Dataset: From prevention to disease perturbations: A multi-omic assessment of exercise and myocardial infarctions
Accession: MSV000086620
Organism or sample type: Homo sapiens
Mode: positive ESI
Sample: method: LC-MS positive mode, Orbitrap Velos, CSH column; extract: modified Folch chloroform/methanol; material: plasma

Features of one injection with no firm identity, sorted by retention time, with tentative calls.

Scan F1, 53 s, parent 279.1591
{(239.922, 4); (229.922, 3); (220.971, 4); (220.887, 3); (149.023, 100) = C8H5O3+ loss of C8H18O}
Result: Likely formula C16H22O4 ([M+H]+, ion C16H23O4+). Class: Benzene and substituted derivatives.
Structure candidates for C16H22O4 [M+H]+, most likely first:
0.30 Dibutyl phthalate, CCCCOC(=O)c1ccccc1C(=O)OCCCC
0.08 Diisobutyl phthalate, CC(C)COC(=O)c1ccccc1C(=O)OCC(C)C
0.05 MEHP, CCCCC(CC)COC(=O)c1ccccc1C(=O)O
0.05 Octyl hydrogen phthalate, CCCCCCCCOC(=O)c1ccccc1C(=O)O
0.52 none of these

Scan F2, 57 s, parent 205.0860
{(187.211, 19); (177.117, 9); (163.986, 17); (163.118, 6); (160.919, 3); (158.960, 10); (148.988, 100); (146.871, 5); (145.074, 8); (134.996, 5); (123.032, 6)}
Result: Best ion formula, uncertain: C12H13O3+. This scan alone may not settle the call. Some main peaks are unassigned, so the spectrum may be mixed.

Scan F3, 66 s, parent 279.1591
{(239.922, 3); (220.972, 3); (149.023, 100) = C8H5O3+ loss of C8H18O}
Result: Likely formula C16H22O4 ([M+H]+, ion C16H23O4+). Class: Benzene and substituted derivatives.
Structure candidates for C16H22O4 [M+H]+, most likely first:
0.30 Dibutyl phthalate, CCCCOC(=O)c1ccccc1C(=O)OCCCC
0.08 Diisobutyl phthalate, CC(C)COC(=O)c1ccccc1C(=O)OCC(C)C
0.05 MEHP, CCCCC(CC)COC(=O)c1ccccc1C(=O)O
0.05 Octyl hydrogen phthalate, CCCCCCCCOC(=O)c1ccccc1C(=O)O
0.52 none of these

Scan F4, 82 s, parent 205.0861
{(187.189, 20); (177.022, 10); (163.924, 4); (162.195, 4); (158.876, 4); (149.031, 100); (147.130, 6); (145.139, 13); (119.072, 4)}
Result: Best ion formula, uncertain: C12H13O3+. This scan alone may not settle the call. Some main peaks are unassigned, so the spectrum may be mixed.

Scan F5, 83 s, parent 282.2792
{(282.279, 100) = C18H36NO+ (precursor); (265.253, 30) = C18H33O+ loss of NH3; (247.242, 35) = C18H31+ loss of H2O + NH3; (226.216, 4) = C14H28NO+ loss of C4H8; (212.201, 3) = C13H26NO+ loss of C5H10; (198.185, 4) = C12H24NO+ loss of C6H12; (191.180, 4); (184.170, 4) = C11H22NO+ loss of C7H14; (181.159, 2) = C12H21O+ loss of C6H15N; (177.164, 5); (170.154, 4) = C10H20NO+ loss of C8H16; (167.143, 2) = C11H19O+ loss of C7H17N; (165.164, 3) = C12H21+ loss of C6H15NO; (163.148, 7); (156.138, 4) = C9H18NO+ loss of C9H18; (153.127, 3) = C10H17O+ loss of C8H19N; (151.148, 2) = C11H19+ loss of C7H17NO; (149.132, 10) = C11H17+ loss of C7H19NO; (142.123, 6) = C8H16NO+ loss of C10H20; (139.112, 4) = C9H15O+ loss of C9H21N; (137.132, 3) = C10H17+ loss of C8H19NO; (135.117, 11) = C10H15+ loss of C8H21NO; (128.107, 9) = C7H14NO+ loss of C11H22; (125.132, 3) = C9H17+ loss of C9H19NO; (125.096, 5) = C8H13O+ loss of C10H23N; (123.117, 4) = C9H15+ loss of C9H21NO; (121.101, 7) = C9H13+ loss of C9H23NO; (114.091, 10) = C6H12NO+ loss of C12H24; (111.117, 9) = C8H15+ loss of C10H21NO; (111.080, 4) = C7H11O+ loss of C11H25N; (109.101, 6) = C8H13+ loss of C10H23NO; (107.085, 3) = C8H11+ loss of C10H25NO; (100.076, 6) = C5H10NO+ loss of C13H26; (97.101, 12) = C7H13+ loss of C11H23NO; (97.065, 3) = C6H9O+ loss of C12H27N; (95.085, 7) = C7H11+ loss of C11H25NO}
Result: A weak lead: FA 18:1 amide, C18H35NO, [M+H]+.

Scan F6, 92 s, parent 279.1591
{(149.023, 100) = C8H5O3+ loss of C8H18O}
Result: Likely formula C16H22O4 ([M+H]+, ion C16H23O4+).
Structure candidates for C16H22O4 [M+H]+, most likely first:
0.29 Dibutyl phthalate, CCCCOC(=O)c1ccccc1C(=O)OCCCC
0.06 Diisobutyl phthalate, CC(C)COC(=O)c1ccccc1C(=O)OCC(C)C
0.05 Octyl hydrogen phthalate, CCCCCCCCOC(=O)c1ccccc1C(=O)O
0.60 none of these

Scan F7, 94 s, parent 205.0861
{(187.207, 31); (177.056, 9); (163.008, 4); (159.982, 5); (158.995, 9); (149.059, 100) = C9H9O2+ loss of C3H4O; (146.953, 10); (135.101, 5); (119.005, 4)}
Result: Best ion formula, uncertain: C12H13O3+. This scan alone may not settle the call.

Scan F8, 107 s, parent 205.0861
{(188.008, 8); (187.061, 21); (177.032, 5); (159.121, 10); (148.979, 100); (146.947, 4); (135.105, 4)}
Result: Best ion formula, uncertain: C12H13O3+. This scan alone may not settle the call. Some main peaks are unassigned, so the spectrum may be mixed.

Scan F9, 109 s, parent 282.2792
{(282.279, 100) = C18H36NO+ (precursor); (265.253, 32) = C18H33O+ loss of NH3; (247.242, 36) = C18H31+ loss of H2O + NH3; (226.217, 3) = C14H28NO+ loss of C4H8; (212.201, 4) = C13H26NO+ loss of C5H10; (198.185, 3) = C12H24NO+ loss of C6H12; (191.180, 4); (184.170, 4) = C11H22NO+ loss of C7H14; (181.159, 2) = C12H21O+ loss of C6H15N; (177.164, 5); (170.154, 4) = C10H20NO+ loss of C8H16; (167.143, 2) = C11H19O+ loss of C7H17N; (165.164, 2) = C12H21+ loss of C6H15NO; (163.148, 7); (156.138, 5) = C9H18NO+ loss of C9H18; (153.127, 4) = C10H17O+ loss of C8H19N; (151.148, 3) = C11H19+ loss of C7H17NO; (149.133, 9) = C11H17+ loss of C7H19NO; (142.123, 6) = C8H16NO+ loss of C10H20; (139.112, 4) = C9H15O+ loss of C9H21N; (137.133, 3) = C10H17+ loss of C8H19NO; (135.117, 11) = C10H15+ loss of C8H21NO; (128.107, 8) = C7H14NO+ loss of C11H22; (125.132, 3) = C9H17+ loss of C9H19NO; (125.096, 4) = C8H13O+ loss of C10H23N; (123.117, 5) = C9H15+ loss of C9H21NO; (121.101, 6) = C9H13+ loss of C9H23NO; (114.091, 10) = C6H12NO+ loss of C12H24; (111.117, 9) = C8H15+ loss of C10H21NO; (111.080, 4) = C7H11O+ loss of C11H25N; (109.101, 7) = C8H13+ loss of C10H23NO; (107.086, 2) = C8H11+ loss of C10H25NO; (100.075, 5) = C5H10NO+ loss of C13H26; (97.101, 12) = C7H13+ loss of C11H23NO; (97.065, 4) = C6H9O+ loss of C12H27N; (95.085, 8) = C7H11+ loss of C11H25NO}
Result: A weak lead: FA 18:1 amide, C18H35NO, [M+H]+.

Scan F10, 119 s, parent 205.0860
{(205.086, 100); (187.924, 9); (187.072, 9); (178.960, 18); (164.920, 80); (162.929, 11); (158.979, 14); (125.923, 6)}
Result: Likely inorganic or metal-containing ion.

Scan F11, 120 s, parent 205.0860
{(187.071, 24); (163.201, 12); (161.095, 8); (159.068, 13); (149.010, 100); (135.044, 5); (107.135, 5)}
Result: Best ion formula, uncertain: C12H13O3+. This scan alone may not settle the call. Some main peaks are unassigned, so the spectrum may be mixed.

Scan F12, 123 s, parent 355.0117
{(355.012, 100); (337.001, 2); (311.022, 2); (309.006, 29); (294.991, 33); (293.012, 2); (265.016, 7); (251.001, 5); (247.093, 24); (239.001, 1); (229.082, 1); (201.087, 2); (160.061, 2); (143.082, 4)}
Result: Precursor loses CH2O2 to 309.006, C2H4O2 to 294.991. Small ions: 143.082 C6H11N2O2+. No formula scored well. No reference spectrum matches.

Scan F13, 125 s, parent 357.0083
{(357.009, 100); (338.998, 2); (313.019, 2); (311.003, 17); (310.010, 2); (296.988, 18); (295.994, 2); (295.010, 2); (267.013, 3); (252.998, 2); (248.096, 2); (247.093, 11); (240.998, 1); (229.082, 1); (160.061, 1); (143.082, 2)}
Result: Precursor loses CH2O2 to 311.003, C2H4O2 to 296.988. Small ions: 143.082 C6H11N2O2+. No formula scored well. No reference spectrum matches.

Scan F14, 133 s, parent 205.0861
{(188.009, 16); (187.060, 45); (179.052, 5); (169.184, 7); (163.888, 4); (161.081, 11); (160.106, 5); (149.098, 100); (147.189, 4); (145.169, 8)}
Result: Best ion formula, uncertain: C12H13O3+. This scan alone may not settle the call. Some main peaks are unassigned, so the spectrum may be mixed.

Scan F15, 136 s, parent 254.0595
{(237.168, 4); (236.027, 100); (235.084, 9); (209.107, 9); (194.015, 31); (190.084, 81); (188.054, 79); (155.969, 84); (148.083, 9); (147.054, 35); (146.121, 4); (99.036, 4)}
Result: Ion formula C10H12N3O3S+; adduct and structure open. This scan alone may not settle the call. Some main peaks are unassigned, so the spectrum may be mixed.

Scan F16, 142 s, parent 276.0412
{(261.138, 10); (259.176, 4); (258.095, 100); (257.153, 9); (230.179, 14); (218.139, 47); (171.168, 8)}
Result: Ion formula C10H11N3NaO3S+; adduct and structure open. This ion alone may not settle the call. Some main peaks are unassigned, so the spectrum may be mixed.
